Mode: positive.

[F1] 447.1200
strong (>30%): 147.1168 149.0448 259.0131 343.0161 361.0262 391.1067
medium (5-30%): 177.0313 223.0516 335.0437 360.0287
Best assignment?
Small ions: 147.1168 C11H15+. Elutes at 1542 s.

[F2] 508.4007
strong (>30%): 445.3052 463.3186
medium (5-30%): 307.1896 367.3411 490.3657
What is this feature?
Tentative composition C30H54NO5+. This scan alone may not settle the call. Much of the strong signal is not assigned to this ion. Elutes at 1416 s.

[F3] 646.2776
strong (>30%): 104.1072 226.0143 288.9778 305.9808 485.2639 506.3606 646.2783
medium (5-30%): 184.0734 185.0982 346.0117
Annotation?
Tentative composition C32H44N3O9S+. This scan alone may not settle the call. Elutes at 1368 s.
Ranked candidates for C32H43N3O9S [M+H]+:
CCN(CC)c1ccc2c(c1)OC(=CC=C1C(=O)N(CCCCCC(=O)O)C(=O)N(CCCS(=O)(=O)O)C1=O)C=C2C(C)(C)C, p=34%
none of these, p=66%
Peak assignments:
104.1072 = C5H14NO+
184.0734 = C9H12O4+•
288.9778 = C8H5N2O8S+
646.2783 = C32H44N3O9S+ precursor

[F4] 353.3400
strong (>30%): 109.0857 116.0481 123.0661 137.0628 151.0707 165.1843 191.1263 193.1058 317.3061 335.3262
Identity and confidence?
Composition C23H45O2+; not identified further. This scan alone may not settle the call. Much of the strong signal is not assigned to this ion. Elutes at 1363 s.

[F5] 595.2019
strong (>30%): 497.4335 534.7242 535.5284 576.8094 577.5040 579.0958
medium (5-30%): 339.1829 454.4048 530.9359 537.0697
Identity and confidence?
Tentative composition C28H35O14+. Much of the strong signal is not assigned to this ion. Elutes at 1428 s.

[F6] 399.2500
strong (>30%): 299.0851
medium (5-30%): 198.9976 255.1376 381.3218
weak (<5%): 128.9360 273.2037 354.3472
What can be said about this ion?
Composition C18H40O7P+; not identified further. This scan alone may not settle the call. Much of the strong signal is not assigned to this ion. Elutes at 1390 s.

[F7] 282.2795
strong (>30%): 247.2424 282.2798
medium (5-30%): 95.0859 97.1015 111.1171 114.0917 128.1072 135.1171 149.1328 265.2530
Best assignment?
A weak lead: FA 18:1 amide, C18H35NO, [M+H]+. Elutes at 1359 s.
Peak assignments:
95.0859 = C7H11+ loss of C11H25NO
97.1015 = C7H13+ loss of C11H23NO
111.1171 = C8H15+ loss of C10H21NO
114.0917 = C6H12NO+ loss of C12H24
128.1072 = C7H14NO+ loss of C11H22
135.1171 = C10H15+ loss of C8H21NO
149.1328 = C11H17+ loss of C7H19NO
247.2424 = C18H31+ loss of H2O + NH3
265.2530 = C18H33O+ loss of NH3
282.2798 = C18H36NO+ precursor

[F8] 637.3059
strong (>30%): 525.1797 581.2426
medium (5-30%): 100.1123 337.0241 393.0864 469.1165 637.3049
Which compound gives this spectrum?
Tentative composition C33H51O8P2+. This scan alone may not settle the call. Elutes at 1497 s.
Ranked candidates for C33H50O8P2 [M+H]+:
CC(C)(C)c1ccc(OP2(=O)OCC3(CO2)COP(=O)(Oc2ccc(C(C)(C)C)cc2C(C)(C)C)OC3)c(C(C)(C)C)c1, p=40%
none of these, p=60%
Peak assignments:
337.0241 = C11H15O8P2+
393.0864 = C15H23O8P2+
469.1165 = C21H27O8P2+ loss of C12H24
525.1797 = C25H35O8P2+ loss of C8H16
581.2426 = C29H43O8P2+ loss of C4H8
637.3049 = C33H51O8P2+ precursor

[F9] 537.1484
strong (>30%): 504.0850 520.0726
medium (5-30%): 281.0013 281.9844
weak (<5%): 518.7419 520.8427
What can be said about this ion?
Likely siloxane background ion. This scan alone may not settle the call. Elutes at 1471 s.

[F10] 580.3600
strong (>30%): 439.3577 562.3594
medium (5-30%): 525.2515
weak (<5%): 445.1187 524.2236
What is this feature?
A weak lead: PE 23:1;O, C28H54NO9P, [M+H]+. This scan alone may not settle the call. Elutes at 1388 s.

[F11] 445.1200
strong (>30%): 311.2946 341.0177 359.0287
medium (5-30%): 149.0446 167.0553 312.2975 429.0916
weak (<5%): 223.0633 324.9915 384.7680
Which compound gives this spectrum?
Likely siloxane background ion. Elutes at 1564 s.

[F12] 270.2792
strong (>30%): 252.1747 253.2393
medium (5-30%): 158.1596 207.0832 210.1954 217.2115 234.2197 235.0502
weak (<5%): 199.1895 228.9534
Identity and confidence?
Tentative composition C17H36NO+. Much of the strong signal is not assigned to this ion. Elutes at 1520 s.

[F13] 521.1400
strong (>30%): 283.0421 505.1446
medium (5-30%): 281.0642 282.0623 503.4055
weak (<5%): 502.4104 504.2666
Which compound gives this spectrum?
Candidate ion formulas, none certain: C15H31N4O12P2+ (score 0.25, explains 63%). Elutes at 1438 s.

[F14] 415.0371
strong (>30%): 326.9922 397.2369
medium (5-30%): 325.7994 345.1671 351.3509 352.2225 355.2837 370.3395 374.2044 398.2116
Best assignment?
Likely inorganic or metal-containing ion. This scan alone may not settle the call. Elutes at 1465 s.

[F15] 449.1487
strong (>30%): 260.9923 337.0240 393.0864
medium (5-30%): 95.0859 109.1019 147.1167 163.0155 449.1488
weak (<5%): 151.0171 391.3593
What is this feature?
Tentative composition C19H31O8P2+. Elutes at 1323 s.
Ranked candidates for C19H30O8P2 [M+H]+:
CC(C)(C)c1ccc(OP2(=O)OCC3(COP(=O)(O)OC3)CO2)c(C(C)(C)C)c1, p=51%
none of these, p=49%
Peak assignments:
95.0859 = C7H11+
109.1019 = C8H13+
147.1167 = C11H15+
163.0155 = C5H8O4P+
260.9923 = C5H11O8P2+ loss of C14H20
337.0240 = C11H15O8P2+ loss of C8H16
393.0864 = C15H23O8P2+ loss of C4H8
449.1488 = C19H31O8P2+ precursor

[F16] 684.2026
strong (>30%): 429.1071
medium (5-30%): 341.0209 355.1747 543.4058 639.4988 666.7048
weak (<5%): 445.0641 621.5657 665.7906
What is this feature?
Likely siloxane background ion. This scan alone may not settle the call. Elutes at 1505 s.

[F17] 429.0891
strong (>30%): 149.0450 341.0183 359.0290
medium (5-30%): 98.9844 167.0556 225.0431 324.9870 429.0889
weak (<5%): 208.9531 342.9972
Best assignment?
Likely siloxane background ion. Elutes at 1534 s.

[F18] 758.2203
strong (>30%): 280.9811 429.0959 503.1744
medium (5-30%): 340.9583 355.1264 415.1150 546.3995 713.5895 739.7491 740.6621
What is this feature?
Likely siloxane background ion. This scan alone may not settle the call. Elutes at 1385 s.

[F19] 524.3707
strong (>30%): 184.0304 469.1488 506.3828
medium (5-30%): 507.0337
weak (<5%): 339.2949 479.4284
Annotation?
Composition C26H55NO7P+; not identified further. Much of the strong signal is not assigned to this ion. Elutes at 1327 s.

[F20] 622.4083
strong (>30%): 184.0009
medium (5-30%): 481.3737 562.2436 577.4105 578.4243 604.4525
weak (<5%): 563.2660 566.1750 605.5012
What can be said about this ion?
Candidate ion formulas, none certain: C31H61NO9P+ (score 0.39, explains 48%). Elutes at 1371 s.

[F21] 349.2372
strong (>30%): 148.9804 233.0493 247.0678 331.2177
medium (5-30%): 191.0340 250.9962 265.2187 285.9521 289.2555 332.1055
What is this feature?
Composition C21H33O4+; not identified further. This scan alone may not settle the call. Much of the strong signal is not assigned to this ion. Elutes at 1381 s.

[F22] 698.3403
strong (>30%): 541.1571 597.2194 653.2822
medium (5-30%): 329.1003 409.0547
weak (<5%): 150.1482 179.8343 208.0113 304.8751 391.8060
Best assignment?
Neutral losses: C2H7N to 653.2822. Candidate ion formulas, none certain: C38H49N3NaO8+ (score 0.10, explains 67%). Elutes at 1582 s.

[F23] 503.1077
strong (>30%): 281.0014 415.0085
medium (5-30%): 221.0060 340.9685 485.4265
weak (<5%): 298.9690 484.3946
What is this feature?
Likely siloxane background ion. This scan alone may not settle the call. Elutes at 1446 s.

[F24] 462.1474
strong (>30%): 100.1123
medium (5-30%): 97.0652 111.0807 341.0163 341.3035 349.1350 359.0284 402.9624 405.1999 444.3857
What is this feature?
Small ions: 111.0807 C7H11O+, 100.1123 C6H14N+, 97.0652 C6H9O+. Elutes at 1485 s.

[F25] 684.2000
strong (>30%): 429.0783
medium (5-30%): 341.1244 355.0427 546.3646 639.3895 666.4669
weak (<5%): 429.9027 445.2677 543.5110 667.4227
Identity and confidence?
Likely siloxane background ion. This scan alone may not settle the call. Elutes at 1382 s.

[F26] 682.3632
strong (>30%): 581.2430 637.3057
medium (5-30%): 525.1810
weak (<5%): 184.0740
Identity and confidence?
Neutral losses: C2H7N to 637.3057. Candidate ion formulas, none certain: C31H56NO15+ (score 0.52, explains 80%). If C31H56NO15+: peaks explained: 637.3057 C29H49O15+, 581.2430 C25H41O15+, 525.1810 C21H33O15+. Elutes at 1352 s.

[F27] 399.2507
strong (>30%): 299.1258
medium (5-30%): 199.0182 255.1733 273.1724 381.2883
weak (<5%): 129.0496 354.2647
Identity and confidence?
Likely Tri(butoxyethyl)phosphate, CCCCOCCOP(=O)(OCCOCCCC)OCCOCCCC (C18H39O7P, [M+H]+). Likely class: Organic phosphoric acids and derivatives. This scan alone may not settle the call. Elutes at 1275 s.
Ranked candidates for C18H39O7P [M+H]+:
Tri(butoxyethyl)phosphate, CCCCOCCOP(=O)(OCCOCCCC)OCCOCCCC, p=85%
none of these, p=15%
Peak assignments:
255.1733 = C11H28O4P+ loss of C7H12O3
299.1258 = C11H24O7P+ loss of C7H16

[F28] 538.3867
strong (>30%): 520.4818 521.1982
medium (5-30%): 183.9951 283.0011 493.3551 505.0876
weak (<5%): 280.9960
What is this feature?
Tentative composition C27H57NO7P+. Much of the strong signal is not assigned to this ion. Elutes at 1544 s.

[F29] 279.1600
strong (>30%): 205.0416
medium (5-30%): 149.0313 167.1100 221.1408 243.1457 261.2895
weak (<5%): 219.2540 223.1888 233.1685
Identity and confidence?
Tentative composition C16H23O4+. This scan alone may not settle the call. Much of the strong signal is not assigned to this ion. Elutes at 1477 s.

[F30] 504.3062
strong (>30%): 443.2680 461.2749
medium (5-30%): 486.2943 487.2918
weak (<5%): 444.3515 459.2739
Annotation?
Composition C23H48NNaO7P+; not identified further. This scan alone may not settle the call. Much of the strong signal is not assigned to this ion. Elutes at 1409 s.

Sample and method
Source: Mus musculus
MS platform: LTQ Orbitrap Velos
Time: 4 days
Method: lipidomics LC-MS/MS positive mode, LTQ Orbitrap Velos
Material: lung
Title: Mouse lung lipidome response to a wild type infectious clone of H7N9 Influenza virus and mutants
Tags: omics, lipidomics, H7N9
